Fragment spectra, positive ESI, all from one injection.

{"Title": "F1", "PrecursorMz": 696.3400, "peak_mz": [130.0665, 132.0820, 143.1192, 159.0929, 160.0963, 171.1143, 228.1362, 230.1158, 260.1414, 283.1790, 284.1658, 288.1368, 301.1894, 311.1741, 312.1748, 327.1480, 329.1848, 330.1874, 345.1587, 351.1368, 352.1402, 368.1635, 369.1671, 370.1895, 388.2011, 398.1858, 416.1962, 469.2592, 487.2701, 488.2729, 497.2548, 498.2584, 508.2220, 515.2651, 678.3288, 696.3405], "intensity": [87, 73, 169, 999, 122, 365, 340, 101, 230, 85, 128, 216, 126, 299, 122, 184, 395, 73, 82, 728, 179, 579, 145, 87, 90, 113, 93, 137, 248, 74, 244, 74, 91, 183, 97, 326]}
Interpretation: [M+H]+ of C34H45N7O9; a weak lead is CC(NC(=O)C(N)C(C)C)C(=O)NCC(=O)NC(C(=O)NC(Cc1c[nH]c2ccccc12)C(=O)NC(Cc1ccc(O)cc1)C(=O)O)C(C)O or something close to it. Likely class: Polypeptides. Estimated probability 0.52. tR 3.3 min.
Structure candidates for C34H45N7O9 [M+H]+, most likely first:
- 0.41 CC(NC(=O)C(N)C(C)C)C(=O)NCC(=O)NC(C(=O)NC(Cc1c[nH]c2ccccc12)C(=O)NC(Cc1ccc(O)cc1)C(=O)O)C(C)O
- 0.59 other
Assigned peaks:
- 130.0665 C9H8N+
- 132.0820 C9H10N+
- 143.1192 C7H15N2O+
- 159.0929 C10H11N2+
- 171.1143 C8H15N2O2+
- 228.1362 C10H18N3O3+
- 678.3288 C34H44N7O8+ (H2O lost)
- 696.3405 C34H46N7O9+ (precursor)

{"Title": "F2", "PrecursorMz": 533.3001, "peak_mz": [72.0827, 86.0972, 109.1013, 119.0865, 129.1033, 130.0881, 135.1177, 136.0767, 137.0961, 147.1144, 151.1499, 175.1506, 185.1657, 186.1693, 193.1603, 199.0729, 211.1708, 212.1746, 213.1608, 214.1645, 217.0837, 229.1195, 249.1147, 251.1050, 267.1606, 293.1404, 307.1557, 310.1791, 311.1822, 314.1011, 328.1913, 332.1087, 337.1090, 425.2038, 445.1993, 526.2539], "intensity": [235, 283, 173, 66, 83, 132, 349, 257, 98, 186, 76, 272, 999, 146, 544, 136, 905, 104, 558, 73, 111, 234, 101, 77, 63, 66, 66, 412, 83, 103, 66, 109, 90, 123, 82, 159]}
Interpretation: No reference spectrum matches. No formula scored well. Low-mass fragments fit 151.1499 C11H19+, 86.0972 C5H12N+, 72.0827 C4H10N+. Often a marker: 86.0972 (leucine or isoleucine immonium); isomers are possible. tR 3.3 min.

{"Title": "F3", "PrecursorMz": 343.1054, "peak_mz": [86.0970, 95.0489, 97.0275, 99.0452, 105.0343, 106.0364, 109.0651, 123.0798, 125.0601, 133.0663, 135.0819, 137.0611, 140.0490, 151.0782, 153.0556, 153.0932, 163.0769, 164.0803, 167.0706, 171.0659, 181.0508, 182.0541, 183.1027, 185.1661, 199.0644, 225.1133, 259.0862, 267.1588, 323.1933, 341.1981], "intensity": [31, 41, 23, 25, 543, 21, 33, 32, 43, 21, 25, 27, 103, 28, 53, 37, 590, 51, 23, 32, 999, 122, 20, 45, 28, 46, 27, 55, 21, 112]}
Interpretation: [M+H-H2O]+ of C15H20O10; a weak lead is COc1cc(C(=O)OCC2OC(O)C(O)C(O)C2O)cc(OC)c1O or something close to it. Estimated probability 0.51. tR 3.3 min.
Structure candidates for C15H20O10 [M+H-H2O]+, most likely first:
- 0.30 COc1cc(C(=O)OCC2OC(O)C(O)C(O)C2O)cc(OC)c1O
- 0.08 Benzoic acid + 1O, 2MeO, O-Hex, COc1cc(C(=O)OC2OC(CO)C(O)C(O)C2O)cc(OC)c1O
- 0.05 COc1cc(C(=O)OC2C(O)OC(CO)C(O)C2O)cc(OC)c1O
- 0.04 COc1cc(C(=O)OC2C(O)C(O)OC(CO)C2O)cc(OC)c1O (in silico)
- 0.53 other
Assigned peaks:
- 95.0489 C6H7O+
- 105.0343 C7H5O+
- 125.0601 C7H9O2+
- 153.0556 C8H9O3+ (C7H10O6 lost)
- 163.0769 C10H11O2+ (C5H8O7 lost)
- 181.0508 C9H9O4+ (C6H10O5 lost)
- 225.1133 C12H17O4+ (C3H2O5 lost)

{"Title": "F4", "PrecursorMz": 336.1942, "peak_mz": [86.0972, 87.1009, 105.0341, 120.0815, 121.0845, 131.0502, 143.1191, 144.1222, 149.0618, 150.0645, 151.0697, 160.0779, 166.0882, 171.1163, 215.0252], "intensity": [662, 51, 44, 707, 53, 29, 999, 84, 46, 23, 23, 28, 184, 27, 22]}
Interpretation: Likely formula C17H25N3O4 ([M+H]+, ion C17H26N3O4+). Estimated probability 0.99. tR 3.3 min.
Structure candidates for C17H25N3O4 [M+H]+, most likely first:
- 0.30 Gly-Leu-Phe, CC(C)CC(NC(=O)CN)C(=O)NC(Cc1ccccc1)C(=O)O
- 0.17 Leu-Gly-Phe, CC(C)CC(N)C(=O)NCC(=O)NC(Cc1ccccc1)C(=O)O
- 0.53 other
Assigned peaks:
- 86.0972 C5H12N+
- 105.0341 C7H5O+
- 120.0815 C8H10N+
- 143.1191 C7H15N2O+ (C10H11NO3 lost)
- 149.0618 C9H9O2+ (C8H17N3O2 lost)
- 166.0882 C9H12NO2+ (C8H14N2O2 lost)

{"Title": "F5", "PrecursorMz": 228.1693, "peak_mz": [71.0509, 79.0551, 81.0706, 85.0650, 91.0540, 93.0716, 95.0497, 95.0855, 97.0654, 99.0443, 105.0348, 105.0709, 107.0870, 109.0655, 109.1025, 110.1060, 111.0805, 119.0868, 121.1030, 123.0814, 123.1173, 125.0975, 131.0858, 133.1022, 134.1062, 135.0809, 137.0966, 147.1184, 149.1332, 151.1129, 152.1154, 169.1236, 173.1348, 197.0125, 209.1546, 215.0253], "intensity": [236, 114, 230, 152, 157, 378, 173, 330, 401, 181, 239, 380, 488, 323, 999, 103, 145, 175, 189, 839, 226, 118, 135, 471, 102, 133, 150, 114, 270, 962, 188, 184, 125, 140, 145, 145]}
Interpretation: Likely formula C13H22O3 ([M+H]+, ion C13H23O3+). The selected precursor is its M+1 isotope peak. Estimated probability 0.74. tR 3.4 min.

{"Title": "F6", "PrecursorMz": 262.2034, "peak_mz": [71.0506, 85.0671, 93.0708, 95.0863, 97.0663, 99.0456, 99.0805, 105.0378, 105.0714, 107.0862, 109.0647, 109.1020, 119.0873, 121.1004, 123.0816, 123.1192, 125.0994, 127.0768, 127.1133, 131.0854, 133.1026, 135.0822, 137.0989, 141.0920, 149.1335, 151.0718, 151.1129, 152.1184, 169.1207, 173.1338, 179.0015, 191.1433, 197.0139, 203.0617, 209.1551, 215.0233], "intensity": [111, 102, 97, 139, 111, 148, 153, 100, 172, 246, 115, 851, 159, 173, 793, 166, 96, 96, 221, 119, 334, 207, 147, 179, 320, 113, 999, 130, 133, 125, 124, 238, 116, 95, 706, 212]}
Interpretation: Likely formula C13H24O4 ([M+NH4]+, ion C13H28NO4+). Estimated probability 0.86. tR 3.4 min.
Assigned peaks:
- 71.0506 C4H7O+ (C9H21NO3 lost)
- 93.0708 C7H9+ (C6H19NO4 lost)
- 95.0863 C7H11+ (C6H17NO4 lost)
- 97.0663 C6H9O+ (C7H19NO3 lost)
- 99.0456 C5H7O2+ (C8H21NO2 lost)
- 99.0805 C6H11O+ (C7H17NO3 lost)
- 105.0714 C8H9+ (C5H19NO4 lost)
- 107.0862 C8H11+ (C5H17NO4 lost)
- 109.0647 C7H9O+ (C6H19NO3 lost)
- 109.1020 C8H13+ (C5H15NO4 lost)
- 119.0873 C9H11+ (C4H17NO4 lost)
- 121.1004 C9H13+ (C4H15NO4 lost)
- 123.0816 C8H11O+ (C5H17NO3 lost)
- 123.1192 C9H15+ (C4H13NO4 lost)
- 127.0768 C7H11O2+ (C6H17NO2 lost)
- 127.1133 C8H15O+ (C5H13NO3 lost)
- 131.0854 C10H11+ (C3H17NO4 lost)
- 133.1026 C10H13+ (C3H15NO4 lost)
- 135.0822 C9H11O+ (C4H17NO3 lost)
- 141.0920 C8H13O2+ (C5H15NO2 lost)
- 149.1335 C11H17+ (C2H11NO4 lost)
- 151.1129 C10H15O+ (C3H13NO3 lost)
- 173.1338 C13H17+ (H11NO4 lost)
- 191.1433 C13H19O+ (H9NO3 lost)
- 209.1551 C13H21O2+ (2 H2O + NH3 lost)

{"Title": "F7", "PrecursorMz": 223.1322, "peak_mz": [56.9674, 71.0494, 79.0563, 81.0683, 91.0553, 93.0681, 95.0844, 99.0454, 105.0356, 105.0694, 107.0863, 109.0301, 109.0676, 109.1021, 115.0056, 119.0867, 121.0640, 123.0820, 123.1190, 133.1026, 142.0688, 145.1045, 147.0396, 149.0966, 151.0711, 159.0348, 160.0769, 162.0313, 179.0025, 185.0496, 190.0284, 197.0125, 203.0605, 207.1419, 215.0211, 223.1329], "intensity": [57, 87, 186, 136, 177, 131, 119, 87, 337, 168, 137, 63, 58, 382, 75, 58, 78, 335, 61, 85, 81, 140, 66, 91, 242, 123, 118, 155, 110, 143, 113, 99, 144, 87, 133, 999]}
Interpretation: Tentative composition C13H19O3+. Estimated probability 0.51. tR 3.4 min.
Assigned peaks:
- 71.0494 C4H7O+ (C9H12O2 lost)
- 79.0563 C6H7+ (C7H12O3 lost)
- 81.0683 C6H9+ (C7H10O3 lost)
- 91.0553 C7H7+ (C6H12O3 lost)
- 95.0844 C7H11+ (C6H8O3 lost)
- 99.0454 C5H7O2+ (C8H12O lost)
- 105.0356 C7H5O+ (C6H14O2 lost)
- 105.0694 C8H9+ (C5H10O3 lost)
- 107.0863 C8H11+ (C5H8O3 lost)
- 109.0301 C6H5O2+ (C7H14O lost)
- 109.1021 C8H13+ (C5H6O3 lost)
- 119.0867 C9H11+ (C4H8O3 lost)
- 121.0640 C8H9O+ (C5H10O2 lost)
- 123.0820 C8H11O+ (C5H8O2 lost)
- 123.1190 C9H15+ (C4H4O3 lost)
- 133.1026 C10H13+ (C3H6O3 lost)
- 149.0966 C10H13O+ (C3H6O2 lost)
- 223.1329 C13H19O3+ (precursor)

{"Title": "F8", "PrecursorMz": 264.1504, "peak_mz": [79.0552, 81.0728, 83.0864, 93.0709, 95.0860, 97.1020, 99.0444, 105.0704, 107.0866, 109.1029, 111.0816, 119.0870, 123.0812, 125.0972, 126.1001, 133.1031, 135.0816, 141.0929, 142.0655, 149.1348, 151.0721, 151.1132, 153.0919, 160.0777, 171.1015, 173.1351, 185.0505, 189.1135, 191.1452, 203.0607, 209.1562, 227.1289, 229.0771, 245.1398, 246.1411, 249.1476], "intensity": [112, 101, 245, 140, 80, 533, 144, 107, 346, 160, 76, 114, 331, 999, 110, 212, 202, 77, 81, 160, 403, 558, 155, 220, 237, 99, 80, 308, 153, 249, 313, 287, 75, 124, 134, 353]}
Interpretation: A weak lead: MG 9:1;O2, C12H22O6, [M+H]+. The selected precursor is its M+1 isotope peak. Estimated probability 0.58. tR 3.4 min.

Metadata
Source: Homo sapiens
Acquired on: maXis
Preparation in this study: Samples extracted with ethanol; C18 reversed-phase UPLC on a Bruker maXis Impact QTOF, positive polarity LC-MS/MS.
Method: C18 RP-UPLC maXis Impact positive mode
Material: oral cavity swab
Clinical group: healthy late preterm infant
Keywords: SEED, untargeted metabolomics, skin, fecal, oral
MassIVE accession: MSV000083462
